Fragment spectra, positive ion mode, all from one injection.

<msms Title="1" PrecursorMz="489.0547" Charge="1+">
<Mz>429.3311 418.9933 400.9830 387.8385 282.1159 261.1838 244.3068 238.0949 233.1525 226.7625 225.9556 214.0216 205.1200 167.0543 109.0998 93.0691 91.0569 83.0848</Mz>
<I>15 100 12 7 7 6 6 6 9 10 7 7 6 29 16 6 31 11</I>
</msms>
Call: Small ions: 93.0691 C7H9+, 83.0848 C6H11+. Eluted at 11.2 min.

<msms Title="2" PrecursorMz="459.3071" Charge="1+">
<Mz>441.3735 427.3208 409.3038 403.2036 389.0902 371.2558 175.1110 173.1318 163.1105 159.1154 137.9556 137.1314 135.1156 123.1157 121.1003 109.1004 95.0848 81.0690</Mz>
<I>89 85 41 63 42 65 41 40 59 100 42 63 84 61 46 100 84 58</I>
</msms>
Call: Tentative composition C26H44NaO5+. Another ion of the same compound would help confirm this. (p = 0.63). Eluted at 11.2 min.
Peak formulas, by exact mass: 371.2558 C24H35O3+ (C2H9NaO2 lost); 175.1110 C12H15O+; 173.1318 C13H17+; 163.1105 C11H15O+; 159.1154 C12H15+; 137.1314 C10H17+; 135.1156 C10H15+; 123.1157 C9H15+; 121.1003 C9H13+; 109.1004 C8H13+; 95.0848 C7H11+; 81.0690 C6H9+

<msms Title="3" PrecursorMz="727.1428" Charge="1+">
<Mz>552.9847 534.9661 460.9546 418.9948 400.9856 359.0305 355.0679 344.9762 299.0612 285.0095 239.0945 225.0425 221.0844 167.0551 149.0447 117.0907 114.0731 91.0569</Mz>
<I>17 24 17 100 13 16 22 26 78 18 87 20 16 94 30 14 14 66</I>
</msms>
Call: Reads as siloxane background ion. (p = 0.95). Eluted at 11.9 min.

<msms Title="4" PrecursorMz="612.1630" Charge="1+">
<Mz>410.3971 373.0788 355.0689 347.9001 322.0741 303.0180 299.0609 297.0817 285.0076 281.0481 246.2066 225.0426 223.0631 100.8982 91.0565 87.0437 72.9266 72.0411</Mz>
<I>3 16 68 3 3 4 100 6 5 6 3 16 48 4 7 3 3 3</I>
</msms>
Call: Reads as siloxane background ion. (p = 0.95). Eluted at 11.9 min.

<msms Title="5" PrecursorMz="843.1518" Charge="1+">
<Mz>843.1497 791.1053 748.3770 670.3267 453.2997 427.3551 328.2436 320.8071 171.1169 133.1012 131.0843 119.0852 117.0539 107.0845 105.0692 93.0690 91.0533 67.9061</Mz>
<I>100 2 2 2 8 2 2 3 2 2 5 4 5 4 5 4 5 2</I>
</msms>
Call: Small ions: 119.0852 C9H11+, 117.0539 C5H9O3+, 105.0692 C8H9+, 93.0690 C7H9+. Eluted at 12.2 min.

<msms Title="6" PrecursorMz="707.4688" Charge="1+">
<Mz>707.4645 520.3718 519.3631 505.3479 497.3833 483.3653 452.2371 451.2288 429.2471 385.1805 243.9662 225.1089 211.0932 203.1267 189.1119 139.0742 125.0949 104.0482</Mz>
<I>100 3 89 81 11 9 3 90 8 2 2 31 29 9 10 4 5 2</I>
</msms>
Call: Tentative composition C38H68NaO10+. Eluted at 12.4 min.
Peak formulas, by exact mass: 707.4645 C38H68NaO10+ precursor; 519.3631 C29H52NaO6+; 505.3479 C28H50NaO6+; 483.3653 C28H51O6+; 451.2288 C22H36NaO8+; 429.2471 C22H37O8+; 225.1089 C10H18NaO4+; 211.0932 C9H16NaO4+; 203.1267 C10H19O4+; 189.1119 C9H17O4+; 139.0742 C8H11O2+; 125.0949 C8H13O+

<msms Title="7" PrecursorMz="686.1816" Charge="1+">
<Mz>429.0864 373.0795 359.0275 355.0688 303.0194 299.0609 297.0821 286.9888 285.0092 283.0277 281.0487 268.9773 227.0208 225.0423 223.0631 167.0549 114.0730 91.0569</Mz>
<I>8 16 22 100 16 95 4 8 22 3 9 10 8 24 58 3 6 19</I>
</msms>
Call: Reads as siloxane background ion. (p = 0.95). Eluted at 12.7 min.

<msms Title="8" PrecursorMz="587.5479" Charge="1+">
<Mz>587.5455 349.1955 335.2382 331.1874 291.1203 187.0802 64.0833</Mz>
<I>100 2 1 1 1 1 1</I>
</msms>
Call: Ion formula C36H72N2NaO2+; adduct and structure open. Another ion of the same compound would help confirm this. Eluted at 12.8 min.

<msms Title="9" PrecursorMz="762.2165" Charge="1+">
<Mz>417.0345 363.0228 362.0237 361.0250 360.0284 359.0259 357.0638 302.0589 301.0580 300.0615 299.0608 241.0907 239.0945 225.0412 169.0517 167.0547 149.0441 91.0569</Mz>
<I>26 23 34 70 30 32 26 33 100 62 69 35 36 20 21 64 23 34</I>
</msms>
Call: Small ions: 149.0441 C5H9O5+. Eluted at 12.8 min.

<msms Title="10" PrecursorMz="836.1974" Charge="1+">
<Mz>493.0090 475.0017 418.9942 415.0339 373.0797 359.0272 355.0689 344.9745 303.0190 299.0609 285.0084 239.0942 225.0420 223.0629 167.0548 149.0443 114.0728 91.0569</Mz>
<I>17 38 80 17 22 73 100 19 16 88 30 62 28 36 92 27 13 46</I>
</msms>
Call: Reads as siloxane background ion. (p = 0.95). Eluted at 12.9 min.

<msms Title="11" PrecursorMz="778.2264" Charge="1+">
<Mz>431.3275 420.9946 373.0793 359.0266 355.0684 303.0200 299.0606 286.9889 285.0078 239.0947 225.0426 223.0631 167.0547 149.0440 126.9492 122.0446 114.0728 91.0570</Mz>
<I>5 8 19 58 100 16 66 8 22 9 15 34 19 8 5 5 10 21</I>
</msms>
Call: Reads as siloxane background ion. (p = 0.95). Eluted at 13.2 min.

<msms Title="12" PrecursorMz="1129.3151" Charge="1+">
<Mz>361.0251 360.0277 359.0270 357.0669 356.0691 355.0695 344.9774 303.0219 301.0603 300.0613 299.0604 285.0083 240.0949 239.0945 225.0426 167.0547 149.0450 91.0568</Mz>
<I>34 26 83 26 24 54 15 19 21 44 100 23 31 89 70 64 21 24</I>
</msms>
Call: Reads as siloxane background ion. (p = 0.95). Eluted at 13.6 min.

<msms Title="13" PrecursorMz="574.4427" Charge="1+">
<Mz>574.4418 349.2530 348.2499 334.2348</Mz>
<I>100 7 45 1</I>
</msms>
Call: Tentatively CCCCC=CCCCCCCCC(=O)OC(CCCCCCCC)CCCCCCCC(=O)NCC(=O)O or a related isomer (C33H61NO5, [M+Na]+). (p = 0.52). Eluted at 13.7 min.
Peak formulas, by exact mass: 574.4418 C33H61NNaO5+ precursor; 348.2499 C19H35NNaO3+
Structure candidates for C33H61NO5 [M+Na]+, most likely first: CCCCC=CCCCCCCCC(=O)OC(CCCCCCCC)CCCCCCCC(=O)NCC(=O)O: 0.20; CC(C)CCCCCCC=CCCC(=O)OC(CCCCCCCCCCCC(C)C)CC(=O)NCC(=O)O (in silico): 0.08; other: 0.72

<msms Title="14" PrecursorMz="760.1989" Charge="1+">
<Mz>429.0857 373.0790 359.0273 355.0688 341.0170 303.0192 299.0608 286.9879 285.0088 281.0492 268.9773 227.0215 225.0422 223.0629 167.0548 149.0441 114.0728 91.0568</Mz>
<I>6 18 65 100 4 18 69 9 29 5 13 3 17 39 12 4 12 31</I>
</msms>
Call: Reads as siloxane background ion. (p = 0.95). Eluted at 13.7 min.

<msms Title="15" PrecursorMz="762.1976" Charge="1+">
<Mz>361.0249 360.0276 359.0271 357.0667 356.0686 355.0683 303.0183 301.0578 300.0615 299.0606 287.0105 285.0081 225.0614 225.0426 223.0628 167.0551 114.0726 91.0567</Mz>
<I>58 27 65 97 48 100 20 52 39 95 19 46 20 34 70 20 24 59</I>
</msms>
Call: Reads as siloxane background ion. (p = 0.95). Eluted at 13.8 min.

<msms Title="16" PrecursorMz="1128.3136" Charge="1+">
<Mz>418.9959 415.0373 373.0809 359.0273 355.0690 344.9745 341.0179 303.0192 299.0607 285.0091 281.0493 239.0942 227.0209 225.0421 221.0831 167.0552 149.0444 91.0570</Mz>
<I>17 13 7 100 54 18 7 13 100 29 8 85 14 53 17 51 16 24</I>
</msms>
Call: Reads as siloxane background ion. (p = 0.95). Eluted at 13.8 min.

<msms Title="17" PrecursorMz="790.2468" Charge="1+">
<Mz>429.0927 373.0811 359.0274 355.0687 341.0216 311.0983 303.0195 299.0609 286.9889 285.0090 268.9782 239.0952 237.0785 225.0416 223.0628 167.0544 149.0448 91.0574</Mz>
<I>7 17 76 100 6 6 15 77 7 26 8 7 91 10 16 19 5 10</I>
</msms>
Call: Reads as siloxane background ion. (p = 0.95). Eluted at 13.9 min.

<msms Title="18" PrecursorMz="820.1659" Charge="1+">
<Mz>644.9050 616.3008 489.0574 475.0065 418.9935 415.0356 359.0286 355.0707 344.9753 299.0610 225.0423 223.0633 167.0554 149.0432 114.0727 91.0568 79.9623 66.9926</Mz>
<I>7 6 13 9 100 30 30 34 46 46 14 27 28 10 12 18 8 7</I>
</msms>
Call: Reads as siloxane background ion. (p = 0.95). Eluted at 13.9 min.

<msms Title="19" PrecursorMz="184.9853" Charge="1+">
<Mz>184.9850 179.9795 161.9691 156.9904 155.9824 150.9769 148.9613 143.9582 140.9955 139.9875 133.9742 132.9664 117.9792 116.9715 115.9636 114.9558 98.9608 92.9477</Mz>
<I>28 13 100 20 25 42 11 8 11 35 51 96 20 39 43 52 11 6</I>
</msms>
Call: Reads as inorganic or metal-containing ion. (p = 0.80). Eluted at 13.9 min.

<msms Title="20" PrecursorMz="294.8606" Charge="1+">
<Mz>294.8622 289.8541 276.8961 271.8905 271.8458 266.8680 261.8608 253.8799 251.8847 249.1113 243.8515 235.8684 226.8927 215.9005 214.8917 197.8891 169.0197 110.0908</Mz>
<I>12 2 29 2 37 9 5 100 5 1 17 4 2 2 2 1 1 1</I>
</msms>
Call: Reads as inorganic or metal-containing ion. (p = 0.80). Eluted at 14.1 min.

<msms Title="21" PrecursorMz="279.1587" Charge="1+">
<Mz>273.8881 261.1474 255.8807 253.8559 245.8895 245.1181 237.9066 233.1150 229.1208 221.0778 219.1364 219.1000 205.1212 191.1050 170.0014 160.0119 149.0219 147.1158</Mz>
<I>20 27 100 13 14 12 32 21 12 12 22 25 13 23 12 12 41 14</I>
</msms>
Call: Tentative composition C16H23O4+. Eluted at 14.1 min.

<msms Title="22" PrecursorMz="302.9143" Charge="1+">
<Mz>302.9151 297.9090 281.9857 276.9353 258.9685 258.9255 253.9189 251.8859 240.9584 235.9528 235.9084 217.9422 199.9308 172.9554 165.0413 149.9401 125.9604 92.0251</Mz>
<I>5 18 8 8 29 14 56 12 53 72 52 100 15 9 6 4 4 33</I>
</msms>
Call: Reads as inorganic or metal-containing ion. (p = 0.80). Eluted at 14.2 min.

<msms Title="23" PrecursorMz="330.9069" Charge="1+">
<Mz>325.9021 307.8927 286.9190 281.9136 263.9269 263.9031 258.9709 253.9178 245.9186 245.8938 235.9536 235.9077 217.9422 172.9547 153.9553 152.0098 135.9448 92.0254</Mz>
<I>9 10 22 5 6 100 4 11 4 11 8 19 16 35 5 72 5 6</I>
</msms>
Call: Reads as inorganic or metal-containing ion. (p = 0.80). Eluted at 14.4 min.

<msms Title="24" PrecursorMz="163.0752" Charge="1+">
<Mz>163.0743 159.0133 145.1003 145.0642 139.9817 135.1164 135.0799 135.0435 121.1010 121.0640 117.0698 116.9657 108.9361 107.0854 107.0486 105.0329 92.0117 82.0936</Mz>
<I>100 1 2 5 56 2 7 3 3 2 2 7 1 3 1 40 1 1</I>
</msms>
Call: Ion formula C10H11O2+; adduct and structure open. Eluted at 14.4 min.

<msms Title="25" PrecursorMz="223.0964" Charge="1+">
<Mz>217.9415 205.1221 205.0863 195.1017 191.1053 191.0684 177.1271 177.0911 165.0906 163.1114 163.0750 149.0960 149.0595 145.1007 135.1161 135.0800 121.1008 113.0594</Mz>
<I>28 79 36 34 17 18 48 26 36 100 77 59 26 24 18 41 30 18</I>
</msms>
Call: Likely formula C12H14O4 ([M+H]+, ion C12H15O4+). (p = 0.73). Eluted at 14.8 min.
Peak formulas, by exact mass: 195.1017 C11H15O3+ (CO lost); 177.0911 C11H13O2+ (CH2O2 lost); 165.0906 C10H13O2+ (C2H2O2 lost); 163.0750 C10H11O2+ (C2H4O2 lost); 149.0960 C10H13O+ (C2H2O3 lost); 149.0595 C9H9O2+ (C3H6O2 lost); 145.1007 C11H13+ (CH2O4 lost); 135.1161 C10H15+ (C2O4 lost); 135.0800 C9H11O+ (C3H4O3 lost); 121.1008 C9H13+; 113.0594 C6H9O2+

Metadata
Acquired on: Q Exactive
Study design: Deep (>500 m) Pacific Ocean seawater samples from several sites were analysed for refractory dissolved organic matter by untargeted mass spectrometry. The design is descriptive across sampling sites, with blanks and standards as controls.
Sample metadata: run type: standard
Title: Refractory Dissolved Organic Matter Project - Lab
Accession: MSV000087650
